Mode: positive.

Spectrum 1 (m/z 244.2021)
(112.0505 7) [C4H6N3O+] | (114.0914 55) [C6H12NO+] | (131.1180 3) [C6H15N2O+] | (141.0481 3) | (185.1648 10) [C10H21N2O+] | (201.0421 3) | (202.9695 3) | (220.9811 13) | (244.2019 100) [precursor]
Call: The ion is C12H26N3O2+. Likely class: Carboxylic acids and derivatives. A better scan would help confirm this. Eluted at 0.4 min.

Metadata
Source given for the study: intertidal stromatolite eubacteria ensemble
Acquired on: Q Exactive
Preparation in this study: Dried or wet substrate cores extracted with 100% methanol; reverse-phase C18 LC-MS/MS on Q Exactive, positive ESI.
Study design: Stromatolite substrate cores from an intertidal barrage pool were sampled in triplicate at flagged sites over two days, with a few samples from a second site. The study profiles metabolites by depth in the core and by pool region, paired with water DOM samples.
Material: stromatolite substrate core
Extract: methanol (100%)
Time: day 2
Core depth: top
Setting: Middle of pool
Method: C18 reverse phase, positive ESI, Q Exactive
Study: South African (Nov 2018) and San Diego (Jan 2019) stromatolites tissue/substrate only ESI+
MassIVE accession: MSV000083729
